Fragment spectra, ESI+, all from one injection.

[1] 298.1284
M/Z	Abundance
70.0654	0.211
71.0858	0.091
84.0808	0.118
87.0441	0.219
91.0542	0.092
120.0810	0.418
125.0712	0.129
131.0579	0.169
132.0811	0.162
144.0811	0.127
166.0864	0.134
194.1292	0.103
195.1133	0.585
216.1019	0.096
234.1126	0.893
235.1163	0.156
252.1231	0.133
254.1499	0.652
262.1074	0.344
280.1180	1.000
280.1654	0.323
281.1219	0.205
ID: Likely formula C14H19NO6 ([M+H]+, ion C14H20NO6+). RT 44 s.
Peak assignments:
  70.0654 = C4H8N+
  71.0858 = C5H11+
  84.0808 = C5H10N+
  87.0441 = C4H7O2+
  91.0542 = C7H7+
  120.0810 = C8H10N+
  132.0811 = C9H10N+
  144.0811 = C10H10N+
  166.0864 = C9H12NO2+
  216.1019 = C13H14NO2+ (CH6O4 lost)
  234.1126 = C13H16NO3+ (CH2O2 + H2O lost)
  252.1231 = C13H18NO4+ (CH2O2 lost)
  262.1074 = C14H16NO4+ (2 H2O lost)
  280.1180 = C14H18NO5+ (H2O lost)

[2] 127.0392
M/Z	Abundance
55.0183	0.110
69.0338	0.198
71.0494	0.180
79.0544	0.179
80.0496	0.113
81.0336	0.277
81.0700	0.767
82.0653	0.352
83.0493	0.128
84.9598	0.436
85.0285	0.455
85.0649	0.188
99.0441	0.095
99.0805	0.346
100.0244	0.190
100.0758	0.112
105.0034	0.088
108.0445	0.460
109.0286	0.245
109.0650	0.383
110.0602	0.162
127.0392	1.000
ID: Tentative composition C6H7O3+. Some main peaks are unassigned, so the spectrum may be mixed. RT 44 s.

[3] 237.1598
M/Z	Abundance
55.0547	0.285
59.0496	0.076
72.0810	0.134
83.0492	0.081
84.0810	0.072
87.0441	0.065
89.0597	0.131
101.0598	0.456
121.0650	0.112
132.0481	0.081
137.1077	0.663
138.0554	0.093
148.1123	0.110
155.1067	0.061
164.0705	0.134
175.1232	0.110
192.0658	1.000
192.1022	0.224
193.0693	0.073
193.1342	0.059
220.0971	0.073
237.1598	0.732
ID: Tentative composition C13H21N2O2+. RT 46 s.
Peak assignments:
  55.0547 = C4H7+
  59.0496 = C3H7O+
  72.0810 = C4H10N+
  83.0492 = C5H7O+
  84.0810 = C5H10N+
  87.0441 = C4H7O2+
  101.0598 = C5H9O2+
  121.0650 = C8H9O+
  137.1077 = C8H13N2+
  138.0554 = C7H8NO2+ (C6H13N lost)
  148.1123 = C10H14N+ (C3H7NO2 lost)
  155.1067 = C9H15O2+ (C4H6N2 lost)
  164.0705 = C9H10NO2+ (C4H11N lost)
  175.1232 = C11H15N2+ (C2H6O2 lost)
  192.1022 = C11H14NO2+ (C2H7N lost)
  193.1342 = C11H17N2O+ (C2H4O lost)
  237.1598 = C13H21N2O2+ precursor

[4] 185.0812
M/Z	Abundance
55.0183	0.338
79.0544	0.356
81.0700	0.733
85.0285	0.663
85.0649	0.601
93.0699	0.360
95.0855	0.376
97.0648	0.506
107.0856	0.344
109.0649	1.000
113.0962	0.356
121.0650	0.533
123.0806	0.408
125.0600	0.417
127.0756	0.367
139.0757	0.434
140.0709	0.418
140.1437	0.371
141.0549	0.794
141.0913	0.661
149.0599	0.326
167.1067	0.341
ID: Mass differences fit CO2 to 141.0913, CH2O2 to 139.0757, C2H4O2 to 125.0600, CH2O2 + H2O to 121.0650. By mass alone: 141.0913 C8H13O2+, 141.0549 C7H9O3+, 140.0709 C7H10NO2+, 139.0757 C8H11O2+, 127.0756 C7H11O2+, 125.0600 C7H9O2+, 123.0806 C8H11O+, 121.0650 C8H9O+, 113.0962 C7H13O+, 109.0649 C7H9O+, 107.0856 C8H11+, 97.0648 C6H9O+, 95.0855 C7H11+, 93.0699 C7H9+, 85.0649 C5H9O+, 85.0285 C4H5O2+, 81.0700 C6H9+, 79.0544 C6H7+, 55.0183 C3H3O+. Formula: undetermined. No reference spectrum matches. RT 46 s.

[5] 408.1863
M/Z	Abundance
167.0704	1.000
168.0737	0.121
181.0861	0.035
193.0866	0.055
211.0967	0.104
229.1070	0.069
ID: [M+NH4]+ of C17H26O10; a weak lead is COc1cc(CC(O)CO)cc(OC)c1OC1OC(CO)C(O)C(O)C1O or something close to it. RT 46 s.
Peak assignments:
  167.0704 = C9H11O3+
  193.0866 = C11H13O3+
  211.0967 = C11H15O4+
  229.1070 = C11H17O5+
Structure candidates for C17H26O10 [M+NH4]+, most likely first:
  COc1cc(CC(O)CO)cc(OC)c1OC1OC(CO)C(O)C(O)C1O (53%)
  Todatriol glucoside, COc1cc(CC(O)COC2OC(CO)C(O)C(O)C2O)cc(O)c1OC (10%)
  COc1cc(CC(O)COC2OC(CO)C(O)C(O)C2O)cc(OC)c1O (6%)
  not listed (31%)

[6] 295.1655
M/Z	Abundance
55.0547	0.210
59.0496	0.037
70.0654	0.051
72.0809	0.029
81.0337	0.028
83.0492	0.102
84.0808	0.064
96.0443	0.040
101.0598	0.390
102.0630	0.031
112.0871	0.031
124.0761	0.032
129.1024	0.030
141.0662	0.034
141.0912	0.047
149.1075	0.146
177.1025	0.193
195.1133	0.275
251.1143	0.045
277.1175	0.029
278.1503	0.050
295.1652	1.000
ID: Tentative composition C15H23N2O4+. RT 47 s.
Peak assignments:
  55.0547 = C4H7+
  59.0496 = C3H7O+
  70.0654 = C4H8N+
  72.0809 = C4H10N+
  81.0337 = C5H5O+
  83.0492 = C5H7O+
  84.0808 = C5H10N+
  96.0443 = C5H6NO+
  101.0598 = C5H9O2+
  124.0761 = C7H10NO+
  129.1024 = C6H13N2O+
  141.0662 = C6H9N2O2+
  141.0912 = C8H13O2+
  149.1075 = C9H13N2+
  177.1025 = C10H13N2O+
  195.1133 = C10H15N2O2+
  295.1652 = C15H23N2O4+ precursor

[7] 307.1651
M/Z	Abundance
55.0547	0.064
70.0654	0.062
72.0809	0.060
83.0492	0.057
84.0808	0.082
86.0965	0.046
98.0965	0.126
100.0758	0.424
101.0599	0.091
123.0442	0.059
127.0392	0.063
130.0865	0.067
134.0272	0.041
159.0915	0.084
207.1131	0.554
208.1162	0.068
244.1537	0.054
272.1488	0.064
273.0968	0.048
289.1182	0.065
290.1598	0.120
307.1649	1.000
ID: Tentative composition C16H23N2O4+. This ion alone may not settle the call. RT 47 s.
Peak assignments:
  55.0547 = C4H7+
  70.0654 = C4H8N+
  72.0809 = C4H10N+
  83.0492 = C5H7O+
  84.0808 = C5H10N+
  86.0965 = C5H12N+
  98.0965 = C6H12N+
  100.0758 = C5H10NO+
  101.0599 = C5H9O2+
  123.0442 = C7H7O2+
  127.0392 = C6H7O3+
  130.0865 = C6H12NO2+
  159.0915 = C10H11N2+
  207.1131 = C11H15N2O2+
  307.1649 = C16H23N2O4+ precursor

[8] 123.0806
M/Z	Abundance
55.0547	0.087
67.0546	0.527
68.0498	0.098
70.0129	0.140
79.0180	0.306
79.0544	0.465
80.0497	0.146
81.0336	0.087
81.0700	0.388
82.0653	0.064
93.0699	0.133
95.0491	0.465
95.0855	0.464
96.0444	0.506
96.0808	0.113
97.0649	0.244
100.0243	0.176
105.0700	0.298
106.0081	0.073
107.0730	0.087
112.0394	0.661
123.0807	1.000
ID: Likely formula C8H10O ([M+H]+, ion C8H11O+). RT 47 s.
Peak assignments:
  55.0547 = C4H7+ (C4H4O lost)
  67.0546 = C5H7+ (C3H4O lost)
  79.0180 = C5H3O+ (C3H8 lost)
  79.0544 = C6H7+ (C2H4O lost)
  81.0336 = C5H5O+ (C3H6 lost)
  81.0700 = C6H9+ (C2H2O lost)
  93.0699 = C7H9+ (CH2O lost)
  95.0491 = C6H7O+ (C2H4 lost)
  95.0855 = C7H11+ (CO lost)
  97.0649 = C6H9O+ (C2H2 lost)
  105.0700 = C8H9+ (H2O lost)
  123.0807 = C8H11O+ precursor

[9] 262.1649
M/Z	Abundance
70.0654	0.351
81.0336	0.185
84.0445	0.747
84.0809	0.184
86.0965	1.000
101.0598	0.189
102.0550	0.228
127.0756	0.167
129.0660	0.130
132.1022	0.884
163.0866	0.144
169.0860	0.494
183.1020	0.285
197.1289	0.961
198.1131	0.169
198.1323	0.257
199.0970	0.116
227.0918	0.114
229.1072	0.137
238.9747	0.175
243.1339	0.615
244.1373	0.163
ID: Composition C12H24NO5+; not identified further. A better scan would help confirm this. RT 48 s.
Peak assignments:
  81.0336 = C5H5O+
  101.0598 = C5H9O2+
  127.0756 = C7H11O2+
  169.0860 = C9H13O3+ (C3H11NO2 lost)
  183.1020 = C10H15O3+ (C2H9NO2 lost)
  198.1131 = C10H16NO3+ (C2H8O2 lost)
  199.0970 = C10H15O4+ (C2H9NO lost)

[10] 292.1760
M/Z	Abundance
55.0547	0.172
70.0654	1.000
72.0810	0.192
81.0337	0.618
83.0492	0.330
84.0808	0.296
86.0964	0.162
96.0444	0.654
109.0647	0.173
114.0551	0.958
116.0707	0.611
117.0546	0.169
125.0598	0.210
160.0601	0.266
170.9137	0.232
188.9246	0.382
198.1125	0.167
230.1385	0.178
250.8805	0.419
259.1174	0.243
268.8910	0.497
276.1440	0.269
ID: Tentative composition C13H26NO6+. A better scan would help confirm this. RT 48 s.
Peak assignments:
  55.0547 = C4H7+
  70.0654 = C4H8N+
  72.0810 = C4H10N+
  81.0337 = C5H5O+
  83.0492 = C5H7O+
  84.0808 = C5H10N+
  86.0964 = C5H12N+
  96.0444 = C5H6NO+
  109.0647 = C7H9O+
  114.0551 = C5H8NO2+
  116.0707 = C5H10NO2+
  117.0546 = C5H9O3+
  125.0598 = C7H9O2+
  160.0601 = C6H10NO4+
  198.1125 = C10H16NO3+ (C3H10O3 lost)
  230.1385 = C11H20NO4+ (C2H6O2 lost)
  276.1440 = C12H22NO6+ (CH4 lost)

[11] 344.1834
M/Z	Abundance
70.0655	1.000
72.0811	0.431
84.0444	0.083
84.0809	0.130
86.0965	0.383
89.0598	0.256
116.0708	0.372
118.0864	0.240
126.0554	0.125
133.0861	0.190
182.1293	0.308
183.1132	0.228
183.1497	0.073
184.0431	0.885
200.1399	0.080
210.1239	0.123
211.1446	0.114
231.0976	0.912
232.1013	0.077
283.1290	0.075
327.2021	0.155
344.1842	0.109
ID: Tentative composition C15H26N3O6+. RT 48 s.
Peak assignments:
  70.0655 = C4H8N+
  72.0811 = C4H10N+
  84.0444 = C4H6NO+
  84.0809 = C5H10N+
  86.0965 = C5H12N+
  89.0598 = C4H9O2+
  116.0708 = C5H10NO2+
  118.0864 = C5H12NO2+
  126.0554 = C6H8NO2+
  133.0861 = C6H13O3+
  182.1293 = C9H16N3O+
  183.1132 = C9H15N2O2+
  183.1497 = C10H19N2O+
  200.1399 = C9H18N3O2+
  210.1239 = C10H16N3O2+
  211.1446 = C11H19N2O2+
  231.0976 = C9H15N2O5+
  283.1290 = C13H19N2O5+ (C2H7NO lost)
  344.1842 = C15H26N3O6+ precursor
Structure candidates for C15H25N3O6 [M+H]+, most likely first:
  Leu-Asp-Pro, CC(C)CC(N)C(=O)NC(CC(=O)O)C(=O)N1CCCC1C(=O)O (8%)
  Ile-Asp-Pro, CCC(C)C(N)C(=O)NC(CC(=O)O)C(=O)N1CCCC1C(=O)O (6%)
  not listed (86%)

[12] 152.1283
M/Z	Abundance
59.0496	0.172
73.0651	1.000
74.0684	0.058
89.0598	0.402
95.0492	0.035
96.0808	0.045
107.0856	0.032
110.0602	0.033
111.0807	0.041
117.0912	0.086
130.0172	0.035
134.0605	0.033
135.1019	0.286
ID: [M+NH4]+ of C6H14O3; best candidate, uncertain: 2-(2-Ethoxyethoxy)ethanol, CCOCCOCCO. RT 49 s.
Peak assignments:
  59.0496 = C3H7O+ (C3H11NO2 lost)
  73.0651 = C4H9O+ (C2H9NO2 lost)
  89.0598 = C4H9O2+ (C2H9NO lost)
  117.0912 = C6H13O2+ (H2O + NH3 lost)
  135.1019 = C6H15O3+ (NH3 lost)
Structure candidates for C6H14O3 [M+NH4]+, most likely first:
  2-(2-Ethoxyethoxy)ethanol, CCOCCOCCO (70%)
  not listed (30%)

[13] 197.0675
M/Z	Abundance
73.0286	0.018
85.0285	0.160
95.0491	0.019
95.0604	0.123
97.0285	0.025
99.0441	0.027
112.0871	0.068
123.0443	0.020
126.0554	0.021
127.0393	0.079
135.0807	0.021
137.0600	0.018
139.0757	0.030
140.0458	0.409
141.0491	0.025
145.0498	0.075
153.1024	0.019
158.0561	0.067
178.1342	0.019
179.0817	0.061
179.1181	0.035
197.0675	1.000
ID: Ranked ion formulas (unconfirmed): C7H9N4O3+ (score 0.50, explains 59%). The first would be C7H8N4O3 as [M+H]+. Assuming C7H9N4O3+: fragments: 158.0561 C5H8N3O3+, 140.0458 C5H6N3O2+, 126.0554 C6H8NO2+, 99.0441 C5H7O2+, 97.0285 C5H5O2+, 95.0604 C5H7N2+, 85.0285 C4H5O2+, 73.0286 C3H5O2+. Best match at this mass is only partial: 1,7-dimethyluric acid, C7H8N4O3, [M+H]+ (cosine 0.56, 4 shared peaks). RT 49 s.

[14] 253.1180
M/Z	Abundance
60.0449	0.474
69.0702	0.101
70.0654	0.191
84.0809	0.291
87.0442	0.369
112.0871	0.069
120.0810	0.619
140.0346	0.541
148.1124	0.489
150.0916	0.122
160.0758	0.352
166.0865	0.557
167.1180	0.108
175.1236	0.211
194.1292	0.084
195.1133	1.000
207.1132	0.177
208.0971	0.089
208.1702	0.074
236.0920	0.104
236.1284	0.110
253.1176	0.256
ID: [M+H]+ of C12H16N2O4; probably Ser-phe, NC(CO)C(=O)NC(Cc1ccccc1)C(=O)O or a near isomer. RT 49 s.
Peak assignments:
  60.0449 = C2H6NO+
  69.0702 = C5H9+
  70.0654 = C4H8N+
  84.0809 = C5H10N+
  87.0442 = C4H7O2+
  120.0810 = C8H10N+
  140.0346 = C6H6NO3+
  148.1124 = C10H14N+
  150.0916 = C9H12NO+
  160.0758 = C10H10NO+ (C2H7NO3 lost)
  166.0865 = C9H12NO2+ (C3H5NO2 lost)
  167.1180 = C9H15N2O+ (C3H2O3 lost)
  175.1236 = C11H15N2+ (CH2O4 lost)
  195.1133 = C10H15N2O2+ (C2H2O2 lost)
  207.1132 = C11H15N2O2+ (CH2O2 lost)
  208.0971 = C11H14NO3+ (CH3NO lost)
  236.0920 = C12H14NO4+ (NH3 lost)
  253.1176 = C12H17N2O4+ precursor
Structure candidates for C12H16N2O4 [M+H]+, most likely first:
  Ser-phe, NC(CO)C(=O)NC(Cc1ccccc1)C(=O)O (72%)
  not listed (28%)

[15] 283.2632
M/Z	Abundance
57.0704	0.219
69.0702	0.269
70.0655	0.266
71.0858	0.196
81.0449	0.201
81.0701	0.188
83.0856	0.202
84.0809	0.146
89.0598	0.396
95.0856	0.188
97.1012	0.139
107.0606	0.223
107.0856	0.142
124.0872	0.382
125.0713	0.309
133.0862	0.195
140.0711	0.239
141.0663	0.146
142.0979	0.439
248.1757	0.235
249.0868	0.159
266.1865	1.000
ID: By mass alone: 97.1012 C7H13+, 95.0856 C7H11+, 89.0598 C4H9O2+, 83.0856 C6H11+, 81.0701 C6H9+, 81.0449 C4H5N2+, 71.0858 C5H11+, 70.0655 C4H8N+, 69.0702 C5H9+, 57.0704 C4H9+. Formula: undetermined. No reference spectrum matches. RT 49 s.

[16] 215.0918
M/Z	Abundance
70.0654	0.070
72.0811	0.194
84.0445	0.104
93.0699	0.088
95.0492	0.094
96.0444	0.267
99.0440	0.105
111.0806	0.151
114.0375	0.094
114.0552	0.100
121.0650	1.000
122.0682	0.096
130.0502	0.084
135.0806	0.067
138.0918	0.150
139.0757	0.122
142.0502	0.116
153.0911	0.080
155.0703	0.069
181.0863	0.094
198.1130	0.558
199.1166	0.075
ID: Tentative composition C10H15O5+. A better scan would help confirm this. Some main peaks are unassigned, so the spectrum may be mixed. RT 50 s.

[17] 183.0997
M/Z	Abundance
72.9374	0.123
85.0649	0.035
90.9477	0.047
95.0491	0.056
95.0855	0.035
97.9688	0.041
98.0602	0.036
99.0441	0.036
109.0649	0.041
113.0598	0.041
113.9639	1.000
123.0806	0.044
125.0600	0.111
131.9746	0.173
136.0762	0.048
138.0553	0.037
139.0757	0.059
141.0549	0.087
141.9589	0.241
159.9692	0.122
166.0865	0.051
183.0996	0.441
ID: Likely inorganic or metal-containing ion. A better scan would help confirm this. RT 51 s.

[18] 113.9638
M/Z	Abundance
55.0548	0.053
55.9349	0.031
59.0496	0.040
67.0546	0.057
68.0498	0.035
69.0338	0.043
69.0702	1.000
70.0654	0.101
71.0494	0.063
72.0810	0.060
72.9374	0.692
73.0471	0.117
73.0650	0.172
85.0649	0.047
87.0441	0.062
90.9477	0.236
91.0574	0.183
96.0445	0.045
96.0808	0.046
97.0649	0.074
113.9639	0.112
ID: Likely iron adduct ion: FeC2H4NO+. A better scan would help confirm this. RT 51 s.

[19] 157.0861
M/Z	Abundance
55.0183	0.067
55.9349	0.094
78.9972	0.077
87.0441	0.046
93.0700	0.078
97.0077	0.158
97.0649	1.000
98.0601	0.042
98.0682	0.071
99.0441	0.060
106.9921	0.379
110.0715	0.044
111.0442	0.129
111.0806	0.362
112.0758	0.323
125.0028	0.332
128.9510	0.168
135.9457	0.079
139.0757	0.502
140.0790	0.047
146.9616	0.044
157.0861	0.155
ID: Likely formula C8H12O3 ([M+H]+, ion C8H13O3+). A better scan would help confirm this. RT 53 s.
Peak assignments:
  55.0183 = C3H3O+
  87.0441 = C4H7O2+ (C4H6O lost)
  93.0700 = C7H9+ (CH2O2 + H2O lost)
  97.0649 = C6H9O+ (C2H4O2 lost)
  99.0441 = C5H7O2+ (C3H6O lost)
  111.0442 = C6H7O2+ (C2H6O lost)
  111.0806 = C7H11O+ (CH2O2 lost)
  139.0757 = C8H11O2+ (H2O lost)
  157.0861 = C8H13O3+ precursor

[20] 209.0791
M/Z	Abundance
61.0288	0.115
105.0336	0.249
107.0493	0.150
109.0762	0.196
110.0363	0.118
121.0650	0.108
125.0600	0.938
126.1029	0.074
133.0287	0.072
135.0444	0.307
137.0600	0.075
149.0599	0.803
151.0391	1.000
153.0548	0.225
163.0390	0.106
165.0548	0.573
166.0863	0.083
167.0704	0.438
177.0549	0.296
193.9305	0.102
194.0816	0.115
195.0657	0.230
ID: By mass alone: 167.0704 C9H11O3+, 153.0548 C8H9O3+, 137.0600 C8H9O2+, 126.1029 C6H12N3+, 125.0600 C7H9O2+, 107.0493 C7H7O+, 61.0288 C2H5O2+. Formula: undetermined. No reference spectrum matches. RT 53 s.

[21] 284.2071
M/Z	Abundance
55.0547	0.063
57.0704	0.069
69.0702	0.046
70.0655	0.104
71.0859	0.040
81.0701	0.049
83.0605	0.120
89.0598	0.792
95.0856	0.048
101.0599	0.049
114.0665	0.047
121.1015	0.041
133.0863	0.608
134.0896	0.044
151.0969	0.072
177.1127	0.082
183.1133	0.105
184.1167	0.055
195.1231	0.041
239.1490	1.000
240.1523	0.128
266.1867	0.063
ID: [M+NH4]+ of C12H26O6; best candidate, uncertain: 3,6,9,12,15-Pentaoxaheptadecan-1-ol, CCOCCOCCOCCOCCOCCO. RT 55 s.
Peak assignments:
  55.0547 = C4H7+
  57.0704 = C4H9+
  69.0702 = C5H9+
  81.0701 = C6H9+
  89.0598 = C4H9O2+
  95.0856 = C7H11+
  101.0599 = C5H9O2+
  121.1015 = C9H13+
  133.0863 = C6H13O3+
  151.0969 = C6H15O4+
  195.1231 = C8H19O5+ (C4H11NO lost)
  239.1490 = C10H23O6+ (C2H7N lost)
Structure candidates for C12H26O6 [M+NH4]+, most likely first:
  3,6,9,12,15-Pentaoxaheptadecan-1-ol, CCOCCOCCOCCOCCOCCO (51%)
  not listed (49%)

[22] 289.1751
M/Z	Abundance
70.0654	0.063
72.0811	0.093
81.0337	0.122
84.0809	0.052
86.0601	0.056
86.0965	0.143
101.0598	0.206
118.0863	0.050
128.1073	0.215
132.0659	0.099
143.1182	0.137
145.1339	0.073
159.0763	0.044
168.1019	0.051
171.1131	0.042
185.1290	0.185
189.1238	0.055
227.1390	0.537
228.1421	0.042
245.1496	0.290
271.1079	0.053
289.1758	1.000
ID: Tentative composition C13H25N2O5+. A better scan would help confirm this. RT 55 s.
Peak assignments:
  70.0654 = C4H8N+
  72.0811 = C4H10N+
  81.0337 = C5H5O+
  84.0809 = C5H10N+
  86.0601 = C4H8NO+
  86.0965 = C5H12N+
  101.0598 = C5H9O2+
  118.0863 = C5H12NO2+
  128.1073 = C7H14NO+
  132.0659 = C5H10NO3+
  143.1182 = C7H15N2O+
  145.1339 = C7H17N2O+
  159.0763 = C6H11N2O3+
  168.1019 = C9H14NO2+
  171.1131 = C8H15N2O2+
  185.1290 = C9H17N2O2+
  189.1238 = C8H17N2O3+
  227.1390 = C11H19N2O3+ (C2H6O2 lost)
  245.1496 = C11H21N2O4+ (C2H4O lost)
  289.1758 = C13H25N2O5+ precursor

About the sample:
Species: Homo sapiens
MS platform: Q Exactive
Study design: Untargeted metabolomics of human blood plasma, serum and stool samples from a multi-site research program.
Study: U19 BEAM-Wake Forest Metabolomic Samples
